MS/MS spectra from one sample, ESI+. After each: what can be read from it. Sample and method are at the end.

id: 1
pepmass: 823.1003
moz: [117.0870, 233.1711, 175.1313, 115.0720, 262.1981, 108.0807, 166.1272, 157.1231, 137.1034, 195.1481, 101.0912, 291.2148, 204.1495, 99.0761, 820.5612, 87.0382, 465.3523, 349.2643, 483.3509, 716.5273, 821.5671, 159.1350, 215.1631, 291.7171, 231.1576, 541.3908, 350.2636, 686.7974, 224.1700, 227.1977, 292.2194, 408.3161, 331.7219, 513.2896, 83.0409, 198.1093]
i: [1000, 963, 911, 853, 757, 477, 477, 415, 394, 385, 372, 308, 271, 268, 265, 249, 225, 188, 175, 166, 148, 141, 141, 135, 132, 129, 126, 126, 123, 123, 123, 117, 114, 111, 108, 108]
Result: Small ions: 157.1231 C9H17O2+, 108.0807 C7H10N+. tR 6.5 min.

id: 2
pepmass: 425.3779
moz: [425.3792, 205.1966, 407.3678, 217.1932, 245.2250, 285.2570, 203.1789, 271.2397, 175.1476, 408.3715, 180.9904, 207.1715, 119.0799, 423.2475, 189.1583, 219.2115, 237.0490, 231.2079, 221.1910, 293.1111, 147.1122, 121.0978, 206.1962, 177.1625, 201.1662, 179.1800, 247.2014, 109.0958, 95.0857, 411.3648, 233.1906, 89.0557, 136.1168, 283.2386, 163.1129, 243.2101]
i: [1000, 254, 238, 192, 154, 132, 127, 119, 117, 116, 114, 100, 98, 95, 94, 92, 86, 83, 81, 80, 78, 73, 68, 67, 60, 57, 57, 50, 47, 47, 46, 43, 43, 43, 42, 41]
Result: Composition C30H49O+; not identified further. Likely class: Prenol lipids. (p = 1.00). tR 6.5 min.
Structure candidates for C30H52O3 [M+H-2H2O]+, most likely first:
- Protopanaxadiol, CC(C)=CCCC(C)(O)C1CCC2(C)C1C(O)CC1C3(C)CCC(O)C(C)(C)C3CCC12C: 26%
- not listed: 74%
Peak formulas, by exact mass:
- 95.0857 C7H11+
- 175.1476 C13H19+
- 177.1625 C13H21+
- 179.1800 C13H23+
- 203.1789 C15H23+
- 207.1715 C14H23O+
- 217.1932 C16H25+
- 219.2115 C16H27+
- 221.1910 C15H25O+
- 231.2079 C17H27+
- 233.1906 C16H25O+
- 243.2101 C18H27+
- 245.2250 C18H29+
- 271.2397 C20H31+
- 283.2386 C21H31+
- 285.2570 C21H33+
- 407.3678 C30H47+ loss of H2O
- 425.3792 precursor

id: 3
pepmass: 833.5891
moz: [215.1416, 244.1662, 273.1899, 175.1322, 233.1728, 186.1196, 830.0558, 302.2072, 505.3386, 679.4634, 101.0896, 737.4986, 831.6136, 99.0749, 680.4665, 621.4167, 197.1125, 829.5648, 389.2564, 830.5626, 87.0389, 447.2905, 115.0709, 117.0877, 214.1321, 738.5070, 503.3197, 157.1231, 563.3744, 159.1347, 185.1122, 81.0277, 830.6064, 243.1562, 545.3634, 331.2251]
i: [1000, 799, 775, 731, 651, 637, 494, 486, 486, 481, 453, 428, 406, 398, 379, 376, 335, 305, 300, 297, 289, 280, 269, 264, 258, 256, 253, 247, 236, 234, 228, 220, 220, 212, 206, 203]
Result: A weak lead: PC 40:7, C48H82NO8P, [M+H]+. What was isolated is the M+1 isotope of that ion. (p = 0.54). tR 6.5 min.

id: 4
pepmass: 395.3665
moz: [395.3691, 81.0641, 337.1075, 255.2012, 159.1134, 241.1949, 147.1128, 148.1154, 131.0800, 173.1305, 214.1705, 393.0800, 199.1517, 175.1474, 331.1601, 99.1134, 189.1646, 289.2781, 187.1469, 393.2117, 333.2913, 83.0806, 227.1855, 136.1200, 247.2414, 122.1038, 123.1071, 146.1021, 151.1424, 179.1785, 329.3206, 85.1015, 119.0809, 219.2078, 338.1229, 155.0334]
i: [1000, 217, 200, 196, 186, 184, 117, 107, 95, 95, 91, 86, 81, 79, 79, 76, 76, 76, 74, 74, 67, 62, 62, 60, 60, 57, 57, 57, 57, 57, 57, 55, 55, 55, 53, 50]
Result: Composition C29H47+; not identified further. This scan alone may not settle the call. tR 6.6 min.

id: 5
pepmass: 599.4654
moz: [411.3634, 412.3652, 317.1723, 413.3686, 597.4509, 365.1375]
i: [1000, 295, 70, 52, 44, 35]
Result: Likely formula C38H62O5 ([M+H]+, ion C38H63O5+). (p = 0.72). tR 6.6 min.
Structure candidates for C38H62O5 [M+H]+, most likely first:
- CCC(CCC(C)C1CCC2C3C(=O)C=C4CC(OC(=O)CCCCCCCC(=O)O)CCC4(C)C3CCC12C)C(C)C (in silico): 15%
- not listed: 85%
Peak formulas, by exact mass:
- 317.1723 C19H25O4+
- 411.3634 C29H47O+

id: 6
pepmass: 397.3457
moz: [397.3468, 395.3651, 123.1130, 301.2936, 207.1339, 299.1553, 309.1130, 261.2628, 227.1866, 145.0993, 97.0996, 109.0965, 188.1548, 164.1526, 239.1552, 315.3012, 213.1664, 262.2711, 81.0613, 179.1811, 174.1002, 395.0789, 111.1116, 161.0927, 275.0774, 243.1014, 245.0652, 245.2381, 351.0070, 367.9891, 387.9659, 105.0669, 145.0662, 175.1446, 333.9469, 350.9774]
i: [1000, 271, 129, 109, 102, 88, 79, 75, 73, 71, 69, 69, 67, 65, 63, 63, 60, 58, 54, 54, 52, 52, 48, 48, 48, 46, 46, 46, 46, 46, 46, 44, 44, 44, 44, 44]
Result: Tentative composition C28H45O+. This scan alone may not settle the call. tR 6.8 min.

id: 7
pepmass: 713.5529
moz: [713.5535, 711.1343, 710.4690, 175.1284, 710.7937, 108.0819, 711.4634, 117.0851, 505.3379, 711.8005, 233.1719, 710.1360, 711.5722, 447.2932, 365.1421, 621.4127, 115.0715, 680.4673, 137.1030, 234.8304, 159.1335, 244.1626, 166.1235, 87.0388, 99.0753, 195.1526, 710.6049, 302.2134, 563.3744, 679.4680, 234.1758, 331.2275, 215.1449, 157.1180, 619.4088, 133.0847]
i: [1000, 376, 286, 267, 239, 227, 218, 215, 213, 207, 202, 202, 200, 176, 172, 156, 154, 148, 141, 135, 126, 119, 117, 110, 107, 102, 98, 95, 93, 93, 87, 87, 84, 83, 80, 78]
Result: Small ions: 166.1235 C10H16NO+, 108.0819 C7H10N+. tR 6.8 min.

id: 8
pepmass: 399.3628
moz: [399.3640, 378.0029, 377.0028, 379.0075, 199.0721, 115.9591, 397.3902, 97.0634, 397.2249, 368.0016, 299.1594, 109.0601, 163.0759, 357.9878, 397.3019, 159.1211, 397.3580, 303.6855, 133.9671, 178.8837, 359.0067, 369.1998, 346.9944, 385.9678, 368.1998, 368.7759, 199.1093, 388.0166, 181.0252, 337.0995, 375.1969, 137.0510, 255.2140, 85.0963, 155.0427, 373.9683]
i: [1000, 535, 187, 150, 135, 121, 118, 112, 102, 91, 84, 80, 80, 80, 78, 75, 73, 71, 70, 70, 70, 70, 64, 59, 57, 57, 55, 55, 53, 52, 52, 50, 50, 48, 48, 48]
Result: Tentative composition C28H47O+. This scan alone may not settle the call. tR 7.0 min.

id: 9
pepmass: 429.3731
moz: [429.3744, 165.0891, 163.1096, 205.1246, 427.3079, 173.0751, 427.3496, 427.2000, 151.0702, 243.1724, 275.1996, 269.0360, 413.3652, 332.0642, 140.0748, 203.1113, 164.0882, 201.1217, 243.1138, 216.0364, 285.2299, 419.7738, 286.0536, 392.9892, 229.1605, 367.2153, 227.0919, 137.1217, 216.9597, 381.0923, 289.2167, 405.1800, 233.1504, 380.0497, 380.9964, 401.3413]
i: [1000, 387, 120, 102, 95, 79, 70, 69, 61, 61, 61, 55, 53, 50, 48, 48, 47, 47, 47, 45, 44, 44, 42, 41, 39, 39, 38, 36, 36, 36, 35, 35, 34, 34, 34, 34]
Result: Tentative composition C29H49O2+. tR 7.1 min.

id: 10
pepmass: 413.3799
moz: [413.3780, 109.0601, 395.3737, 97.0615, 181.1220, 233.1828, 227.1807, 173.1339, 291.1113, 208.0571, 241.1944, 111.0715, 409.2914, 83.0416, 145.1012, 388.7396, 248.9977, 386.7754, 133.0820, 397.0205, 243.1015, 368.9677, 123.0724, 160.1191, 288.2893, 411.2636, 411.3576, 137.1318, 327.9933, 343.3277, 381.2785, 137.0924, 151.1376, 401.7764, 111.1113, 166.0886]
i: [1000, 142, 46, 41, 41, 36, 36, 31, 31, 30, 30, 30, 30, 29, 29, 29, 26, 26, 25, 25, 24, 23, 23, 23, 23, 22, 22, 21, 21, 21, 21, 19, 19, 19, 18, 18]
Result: Tentative composition C29H49O+. This scan alone may not settle the call. tR 7.2 min.

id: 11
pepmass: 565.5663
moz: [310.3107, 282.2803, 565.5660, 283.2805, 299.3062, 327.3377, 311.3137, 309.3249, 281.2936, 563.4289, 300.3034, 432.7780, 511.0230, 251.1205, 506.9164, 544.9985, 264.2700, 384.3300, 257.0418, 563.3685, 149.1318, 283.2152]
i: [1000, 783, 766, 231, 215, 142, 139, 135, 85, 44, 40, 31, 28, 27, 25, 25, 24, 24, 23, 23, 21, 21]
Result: Likely N-[2-(hexadecanoylamino)ethyl]octadecanamide, CCCCCCCCCCCCCCCCCC(=O)NCCNC(=O)CCCCCCCCCCCCCCC or a close isomer (C36H72N2O2, [M+H]+). (p = 0.72). tR 7.4 min.
Structure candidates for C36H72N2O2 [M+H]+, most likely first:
- N-[2-(hexadecanoylamino)ethyl]octadecanamide, CCCCCCCCCCCCCCCCCC(=O)NCCNC(=O)CCCCCCCCCCCCCCC: 72%
- not listed: 28%
Peak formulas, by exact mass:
- 281.2936 C18H37N2+
- 282.2803 C18H36NO+
- 299.3062 C18H39N2O+
- 309.3249 C20H41N2+
- 310.3107 C20H40NO+
- 327.3377 C20H43N2O+
- 565.5660 precursor

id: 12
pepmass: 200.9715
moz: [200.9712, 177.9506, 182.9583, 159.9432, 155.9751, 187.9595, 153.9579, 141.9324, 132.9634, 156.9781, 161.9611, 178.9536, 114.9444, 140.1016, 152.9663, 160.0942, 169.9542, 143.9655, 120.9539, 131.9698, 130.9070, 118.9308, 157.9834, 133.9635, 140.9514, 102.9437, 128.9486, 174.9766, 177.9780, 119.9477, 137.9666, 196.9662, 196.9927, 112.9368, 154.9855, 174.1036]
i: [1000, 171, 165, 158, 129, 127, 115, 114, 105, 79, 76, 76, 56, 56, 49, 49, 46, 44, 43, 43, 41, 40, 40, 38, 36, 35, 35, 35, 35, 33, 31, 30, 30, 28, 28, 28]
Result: Likely inorganic or metal-containing ion. This scan alone may not settle the call. (p = 0.78). tR 7.5 min.

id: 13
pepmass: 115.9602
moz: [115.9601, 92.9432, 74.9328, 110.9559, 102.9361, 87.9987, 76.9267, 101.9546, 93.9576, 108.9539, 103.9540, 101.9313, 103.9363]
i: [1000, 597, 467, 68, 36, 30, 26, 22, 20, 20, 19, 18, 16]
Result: Likely inorganic or metal-containing ion. (p = 0.80). tR 7.5 min.

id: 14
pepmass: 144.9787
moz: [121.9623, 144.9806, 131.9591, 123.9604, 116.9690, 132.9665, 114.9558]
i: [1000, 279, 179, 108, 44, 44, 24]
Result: Likely inorganic or metal-containing ion. (p = 0.80). tR 7.5 min.

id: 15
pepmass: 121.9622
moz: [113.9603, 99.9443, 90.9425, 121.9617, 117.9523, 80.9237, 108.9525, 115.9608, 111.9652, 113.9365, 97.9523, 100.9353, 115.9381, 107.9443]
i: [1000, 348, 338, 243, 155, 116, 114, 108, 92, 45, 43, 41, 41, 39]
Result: Likely inorganic or metal-containing ion. (p = 0.80). tR 7.5 min.

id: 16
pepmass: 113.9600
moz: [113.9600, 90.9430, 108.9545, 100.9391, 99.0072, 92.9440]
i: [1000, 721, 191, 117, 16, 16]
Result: Likely inorganic or metal-containing ion. (p = 0.80). tR 7.5 min.

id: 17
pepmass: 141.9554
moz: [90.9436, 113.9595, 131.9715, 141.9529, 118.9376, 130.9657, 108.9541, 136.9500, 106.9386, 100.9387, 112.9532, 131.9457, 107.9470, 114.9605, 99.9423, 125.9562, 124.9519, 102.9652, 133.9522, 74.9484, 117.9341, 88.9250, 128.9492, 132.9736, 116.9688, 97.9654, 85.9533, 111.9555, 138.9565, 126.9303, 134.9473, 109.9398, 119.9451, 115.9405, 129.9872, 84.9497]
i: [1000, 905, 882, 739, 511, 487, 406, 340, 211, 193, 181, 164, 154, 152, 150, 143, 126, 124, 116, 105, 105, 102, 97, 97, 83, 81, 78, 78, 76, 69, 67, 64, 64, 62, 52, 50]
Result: Likely inorganic or metal-containing ion. (p = 0.80). tR 7.6 min.

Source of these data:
Organism or sample type: Homo sapiens
Acquired on: maXis
Clinical group: healthy
Material: skin
Title: DrugMetabolism
Keywords: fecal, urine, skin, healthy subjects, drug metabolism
